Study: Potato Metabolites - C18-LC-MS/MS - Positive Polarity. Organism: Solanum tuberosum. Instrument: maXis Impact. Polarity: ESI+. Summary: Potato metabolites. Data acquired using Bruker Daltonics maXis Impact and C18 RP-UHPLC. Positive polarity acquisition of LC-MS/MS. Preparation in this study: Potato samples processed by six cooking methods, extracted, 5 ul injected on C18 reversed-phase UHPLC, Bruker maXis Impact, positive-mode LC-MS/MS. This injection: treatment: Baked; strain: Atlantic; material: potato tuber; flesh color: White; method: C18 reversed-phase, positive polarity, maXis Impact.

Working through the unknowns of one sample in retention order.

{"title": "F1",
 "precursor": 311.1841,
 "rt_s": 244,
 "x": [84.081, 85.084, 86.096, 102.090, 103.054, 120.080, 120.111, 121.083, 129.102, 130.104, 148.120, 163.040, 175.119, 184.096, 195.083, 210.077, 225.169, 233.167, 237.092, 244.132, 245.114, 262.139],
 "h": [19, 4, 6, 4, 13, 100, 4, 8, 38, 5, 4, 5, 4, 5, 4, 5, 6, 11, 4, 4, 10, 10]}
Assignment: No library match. Formula: undetermined. By mass alone: 103.054 C8H7+, 86.096 C5H12N+, 84.081 C5H10N+.

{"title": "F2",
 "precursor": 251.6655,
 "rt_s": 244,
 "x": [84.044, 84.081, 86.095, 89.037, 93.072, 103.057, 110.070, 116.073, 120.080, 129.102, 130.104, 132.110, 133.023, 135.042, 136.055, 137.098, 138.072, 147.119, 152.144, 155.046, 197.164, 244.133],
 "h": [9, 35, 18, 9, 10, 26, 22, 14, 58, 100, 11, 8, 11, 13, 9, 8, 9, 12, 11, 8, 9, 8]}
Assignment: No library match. Formula: undetermined.

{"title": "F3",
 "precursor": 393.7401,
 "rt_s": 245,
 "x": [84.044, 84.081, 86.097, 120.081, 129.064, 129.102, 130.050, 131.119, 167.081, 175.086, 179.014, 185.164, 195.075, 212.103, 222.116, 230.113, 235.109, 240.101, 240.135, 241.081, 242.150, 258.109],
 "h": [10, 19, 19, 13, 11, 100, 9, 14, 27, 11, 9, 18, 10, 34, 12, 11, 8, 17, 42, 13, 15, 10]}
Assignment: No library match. Formula: undetermined. By mass alone: 130.050 C5H8NO3+, 86.097 C5H12N+, 84.081 C5H10N+, 84.044 C4H6NO+.

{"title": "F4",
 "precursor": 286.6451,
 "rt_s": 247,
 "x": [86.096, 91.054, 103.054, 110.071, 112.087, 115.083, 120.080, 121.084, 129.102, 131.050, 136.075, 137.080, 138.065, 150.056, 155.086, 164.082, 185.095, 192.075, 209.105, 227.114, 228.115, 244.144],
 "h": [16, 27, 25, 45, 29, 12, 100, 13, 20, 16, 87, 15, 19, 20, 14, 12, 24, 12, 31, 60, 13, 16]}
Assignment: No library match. Formula: undetermined. By mass alone: 86.096 C5H12N+.

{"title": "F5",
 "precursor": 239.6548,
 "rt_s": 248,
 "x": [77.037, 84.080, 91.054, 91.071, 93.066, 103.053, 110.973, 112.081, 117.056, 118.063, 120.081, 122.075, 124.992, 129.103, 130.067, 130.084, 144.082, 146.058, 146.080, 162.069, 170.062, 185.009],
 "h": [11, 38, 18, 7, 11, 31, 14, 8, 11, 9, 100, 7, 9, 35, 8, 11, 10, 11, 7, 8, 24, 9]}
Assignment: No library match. Formula: undetermined.

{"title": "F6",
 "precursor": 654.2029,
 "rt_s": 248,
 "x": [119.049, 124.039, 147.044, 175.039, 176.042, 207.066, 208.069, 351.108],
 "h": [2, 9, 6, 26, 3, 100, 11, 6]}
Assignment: Tentative composition C29H36NO16+. (p = 0.69).
Assigned peaks: 124.039 C6H6NO2+ | 147.044 C9H7O2+ | 175.039 C10H7O3+ | 207.066 C11H11O4+ | 351.108 C17H19O8+

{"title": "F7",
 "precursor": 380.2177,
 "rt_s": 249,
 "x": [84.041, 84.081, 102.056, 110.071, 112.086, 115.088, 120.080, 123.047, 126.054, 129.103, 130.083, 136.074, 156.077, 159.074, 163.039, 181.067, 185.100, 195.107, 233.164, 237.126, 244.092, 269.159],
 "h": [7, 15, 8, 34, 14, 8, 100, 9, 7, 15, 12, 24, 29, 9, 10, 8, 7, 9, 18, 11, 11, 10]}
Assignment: Likely formula C19H29N3O5 ([M+H]+, ion C19H30N3O5+). A better scan would help confirm this. (p = 0.93).
Structure candidates for C19H29N3O5 [M+H]+, most likely first: Leu-Phe-Thr, CC(C)CC(N)C(=O)NC(Cc1ccccc1)C(=O)NC(C(=O)O)C(C)O (21%) | other (79%)
Assigned peaks: 84.081 C5H10N+ | 102.056 C4H8NO2+ | 110.071 C5H8N3+ | 112.086 C5H10N3+ | 115.088 C5H11N2O+ | 126.054 C6H8NO2+ | 136.074 C8H10NO+ | 156.077 C6H10N3O2+ | 163.039 C9H7O3+ | 233.164 C14H21N2O+ (C5H9NO4 lost) | 237.126 C17H17O+ (C2H13N3O4 lost) | 244.092 C9H14N3O5+ (C10H16 lost)

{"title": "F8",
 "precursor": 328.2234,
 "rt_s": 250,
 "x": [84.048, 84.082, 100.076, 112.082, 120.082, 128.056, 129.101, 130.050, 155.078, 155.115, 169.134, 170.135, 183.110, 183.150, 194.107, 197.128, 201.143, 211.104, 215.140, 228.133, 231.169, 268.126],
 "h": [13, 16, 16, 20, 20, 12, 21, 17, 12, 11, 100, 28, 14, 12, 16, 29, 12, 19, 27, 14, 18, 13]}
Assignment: Tentative composition C16H30N3O4+. (p = 0.80).
Structure candidates for C16H29N3O4 [M+H]+, most likely first: Pro-Val-Ile, CCC(C)C(NC(=O)C(NC(=O)C1CCCN1)C(C)C)C(=O)O (14%) | C=CCNC(=O)NC(CC(C)C)C(=O)NC(CC(C)C)C(=O)O (5%) | other (81%)
Assigned peaks: 100.076 C5H10NO+ | 130.050 C5H8NO3+ (C11H22N2O lost) | 169.134 C9H17N2O+ (C7H13NO3 lost) | 183.150 C10H19N2O+ (C6H11NO3 lost) | 197.128 C10H17N2O2+ (C6H13NO2 lost) | 215.140 C10H19N2O3+ (C6H11NO lost) | 228.133 C10H18N3O3+ (C6H12O lost) | 231.169 C11H23N2O3+ (C5H7NO lost)

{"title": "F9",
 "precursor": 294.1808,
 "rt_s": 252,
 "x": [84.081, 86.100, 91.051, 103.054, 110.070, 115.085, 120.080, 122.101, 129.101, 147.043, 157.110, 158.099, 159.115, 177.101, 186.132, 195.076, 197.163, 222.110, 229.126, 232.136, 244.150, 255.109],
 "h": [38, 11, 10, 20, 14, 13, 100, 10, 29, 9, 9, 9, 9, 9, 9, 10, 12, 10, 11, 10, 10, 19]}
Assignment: Tentative composition C15H24N3O3+. (p = 0.53).
Structure candidates for C15H23N3O3 [M+H]+, most likely first: phenylalanyllysine, NCCCCC(NC(=O)C(N)Cc1ccccc1)C(=O)O (37%) | other (63%)
Assigned peaks: 84.081 C5H10N+ | 91.051 C2H7N2O2+ | 103.054 C8H7+ (C7H17N3O3 lost) | 110.070 C5H8N3+ (C10H16O3 lost) | 115.085 C5H11N2O+ (C10H13NO2 lost) | 147.043 C9H7O2+ (C6H17N3O lost) | 177.101 C10H13N2O+ (C5H11NO2 lost) | 195.076 C9H11N2O3+ (C6H13N lost) | 197.163 C11H21N2O+ (C4H3NO2 lost)

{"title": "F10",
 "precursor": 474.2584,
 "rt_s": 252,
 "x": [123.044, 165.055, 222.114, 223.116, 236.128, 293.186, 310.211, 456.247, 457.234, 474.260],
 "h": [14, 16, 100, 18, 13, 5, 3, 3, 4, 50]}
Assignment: [M+H]+ of C25H35N3O6, probably Di-dihydrocaffeoyl spermidine, O=C(CCc1ccc(O)c(O)c1)NCCCCNCCCNC(=O)CCc1ccc(O)c(O)c1. (p = 0.80).
Structure candidates for C25H35N3O6 [M+H]+, most likely first: Di-dihydrocaffeoyl spermidine, O=C(CCc1ccc(O)c(O)c1)NCCCCNCCCNC(=O)CCc1ccc(O)c(O)c1 (80%) | NCCCCN(CCCNC(=O)CCc1ccc(O)c(O)c1)C(=O)CCc1ccc(O)c(O)c1 (6%) | NCCCNCCCCN(C(=O)CCc1ccc(O)c(O)c1)C(=O)CCc1ccc(O)c(O)c1 (3%) | NCCCN(CCCCNC(=O)CCc1ccc(O)c(O)c1)C(=O)CCc1ccc(O)c(O)c1 (3%) | other (8%)
Assigned peaks: 123.044 C7H7O2+ | 165.055 C9H9O3+ | 222.114 C12H16NO3+ | 236.128 C13H18NO3+ | 293.186 C16H25N2O3+ (C9H11NO3 lost) | 474.260 C25H36N3O6+ precursor

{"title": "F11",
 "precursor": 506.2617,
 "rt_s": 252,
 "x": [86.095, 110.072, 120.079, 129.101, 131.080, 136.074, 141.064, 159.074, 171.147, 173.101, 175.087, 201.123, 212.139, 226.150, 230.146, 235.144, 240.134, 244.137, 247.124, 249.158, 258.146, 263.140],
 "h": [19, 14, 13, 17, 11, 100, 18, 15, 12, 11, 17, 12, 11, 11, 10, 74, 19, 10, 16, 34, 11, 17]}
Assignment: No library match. Formula: undetermined. By mass alone: 131.080 C5H11N2O2+, 86.095 C5H12N+.

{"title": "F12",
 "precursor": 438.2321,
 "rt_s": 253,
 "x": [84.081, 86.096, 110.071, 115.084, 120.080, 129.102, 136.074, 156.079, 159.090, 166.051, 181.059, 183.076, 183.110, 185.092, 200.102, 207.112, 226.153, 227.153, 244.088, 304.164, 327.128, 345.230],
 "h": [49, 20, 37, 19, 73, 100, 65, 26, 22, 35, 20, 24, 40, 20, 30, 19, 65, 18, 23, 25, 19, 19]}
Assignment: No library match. Formula: undetermined. By mass alone: 86.096 C5H12N+, 84.081 C5H10N+.

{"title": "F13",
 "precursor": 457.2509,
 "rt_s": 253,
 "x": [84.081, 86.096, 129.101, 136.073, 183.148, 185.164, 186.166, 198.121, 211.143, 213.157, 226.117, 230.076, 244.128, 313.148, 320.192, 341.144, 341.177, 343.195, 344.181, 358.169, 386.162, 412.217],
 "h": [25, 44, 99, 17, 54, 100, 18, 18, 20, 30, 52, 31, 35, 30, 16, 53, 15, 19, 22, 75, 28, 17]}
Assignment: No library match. Formula: undetermined. By mass alone: 86.096 C5H12N+, 84.081 C5H10N+.

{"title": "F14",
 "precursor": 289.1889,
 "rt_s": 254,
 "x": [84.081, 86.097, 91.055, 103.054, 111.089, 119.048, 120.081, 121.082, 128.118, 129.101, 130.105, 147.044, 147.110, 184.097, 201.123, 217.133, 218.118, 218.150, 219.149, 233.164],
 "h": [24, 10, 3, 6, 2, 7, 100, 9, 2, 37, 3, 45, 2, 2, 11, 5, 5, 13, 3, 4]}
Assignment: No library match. Formula: undetermined. By mass alone: 86.097 C5H12N+, 84.081 C5H10N+.

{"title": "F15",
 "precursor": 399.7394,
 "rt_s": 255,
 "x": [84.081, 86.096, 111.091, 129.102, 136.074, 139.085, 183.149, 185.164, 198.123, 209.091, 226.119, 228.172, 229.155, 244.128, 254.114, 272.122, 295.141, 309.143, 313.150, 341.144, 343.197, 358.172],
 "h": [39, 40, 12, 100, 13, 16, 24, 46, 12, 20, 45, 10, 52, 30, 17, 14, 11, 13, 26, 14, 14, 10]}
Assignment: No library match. Formula: undetermined. By mass alone: 86.096 C5H12N+, 84.081 C5H10N+.

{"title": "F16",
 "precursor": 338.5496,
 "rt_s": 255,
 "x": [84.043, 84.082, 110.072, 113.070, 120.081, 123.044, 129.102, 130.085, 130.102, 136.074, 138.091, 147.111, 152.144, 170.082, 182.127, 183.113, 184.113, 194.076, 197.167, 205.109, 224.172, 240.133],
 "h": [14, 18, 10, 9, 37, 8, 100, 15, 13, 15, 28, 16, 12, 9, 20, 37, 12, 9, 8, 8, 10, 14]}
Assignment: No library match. Formula: undetermined. By mass alone: 84.082 C5H10N+.

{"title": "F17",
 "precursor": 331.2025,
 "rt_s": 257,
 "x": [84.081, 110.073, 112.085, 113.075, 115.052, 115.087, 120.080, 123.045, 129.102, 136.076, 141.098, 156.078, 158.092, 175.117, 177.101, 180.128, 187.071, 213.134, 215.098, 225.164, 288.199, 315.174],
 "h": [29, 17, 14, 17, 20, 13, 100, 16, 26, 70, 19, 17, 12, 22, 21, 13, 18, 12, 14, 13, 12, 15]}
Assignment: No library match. Formula: undetermined. By mass alone: 115.087 C5H11N2O+, 84.081 C5H10N+.

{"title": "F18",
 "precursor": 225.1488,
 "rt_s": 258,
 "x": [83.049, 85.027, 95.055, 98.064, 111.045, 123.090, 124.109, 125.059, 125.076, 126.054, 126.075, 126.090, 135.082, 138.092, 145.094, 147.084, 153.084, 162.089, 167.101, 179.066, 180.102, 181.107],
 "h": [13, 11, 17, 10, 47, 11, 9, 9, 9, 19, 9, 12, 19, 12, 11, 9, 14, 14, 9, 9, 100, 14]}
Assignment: Tentative composition C13H21O3+. Much of the strong signal is not assigned to this ion.

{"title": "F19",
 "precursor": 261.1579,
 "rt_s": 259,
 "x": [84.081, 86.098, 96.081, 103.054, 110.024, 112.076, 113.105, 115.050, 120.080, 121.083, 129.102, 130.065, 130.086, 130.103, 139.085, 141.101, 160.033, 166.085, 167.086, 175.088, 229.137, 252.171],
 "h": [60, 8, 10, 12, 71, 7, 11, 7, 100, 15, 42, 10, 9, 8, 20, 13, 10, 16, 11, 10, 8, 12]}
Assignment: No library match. Formula candidates: C15H21N2O2+ 0.18. By mass alone: 130.065 C9H8N+, 110.024 C5H4NO2+, 103.054 C8H7+, 96.081 C6H10N+, 84.081 C5H10N+.

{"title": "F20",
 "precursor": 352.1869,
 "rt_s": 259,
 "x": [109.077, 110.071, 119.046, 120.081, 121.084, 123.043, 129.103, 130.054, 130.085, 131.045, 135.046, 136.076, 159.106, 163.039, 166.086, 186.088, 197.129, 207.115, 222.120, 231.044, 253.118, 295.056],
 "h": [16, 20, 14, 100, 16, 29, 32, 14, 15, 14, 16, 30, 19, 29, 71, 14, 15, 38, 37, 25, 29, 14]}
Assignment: Likely formula C17H25N3O5 ([M+H]+, ion C17H26N3O5+). A better scan would help confirm this. (p = 0.70).
Structure candidates for C17H25N3O5 [M+H]+, most likely first: Ser-Val-Phe, CC(C)C(NC(=O)C(N)CO)C(=O)NC(Cc1ccccc1)C(=O)O (10%) | Val-Ser-Phe, CC(C)C(N)C(=O)NC(CO)C(=O)NC(Cc1ccccc1)C(=O)O (5%) | other (85%)
Assigned peaks: 109.077 C6H9N2+ | 110.071 C5H8N3+ | 119.046 C3H7N2O3+ | 130.085 C6H12NO2+ | 131.045 C4H7N2O3+ | 136.076 C8H10NO+ | 163.039 C9H7O3+ (C8H19N3O2 lost) | 166.086 C9H12NO2+ (C8H14N2O3 lost) | 186.088 C7H12N3O3+ (C10H14O2 lost) | 197.129 C10H17N2O2+ (C7H9NO3 lost) | 253.118 C12H17N2O4+ (C5H9NO lost)

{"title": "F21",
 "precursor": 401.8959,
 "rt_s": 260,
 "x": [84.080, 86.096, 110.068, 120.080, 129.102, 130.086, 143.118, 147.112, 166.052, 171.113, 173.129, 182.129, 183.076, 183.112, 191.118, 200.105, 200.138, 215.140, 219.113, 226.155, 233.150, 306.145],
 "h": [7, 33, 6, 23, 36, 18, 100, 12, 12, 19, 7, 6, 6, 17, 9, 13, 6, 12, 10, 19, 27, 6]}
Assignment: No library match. Formula: undetermined. By mass alone: 147.112 C6H15N2O2+, 86.096 C5H12N+, 84.080 C5H10N+.

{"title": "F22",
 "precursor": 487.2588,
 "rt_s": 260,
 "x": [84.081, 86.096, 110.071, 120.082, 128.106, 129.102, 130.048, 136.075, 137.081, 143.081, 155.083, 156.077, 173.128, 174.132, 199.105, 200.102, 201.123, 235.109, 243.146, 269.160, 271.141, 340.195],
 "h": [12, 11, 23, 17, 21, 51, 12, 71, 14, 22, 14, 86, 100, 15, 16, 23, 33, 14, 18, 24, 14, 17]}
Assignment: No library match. Formula: undetermined. By mass alone: 86.096 C5H12N+, 84.081 C5H10N+.
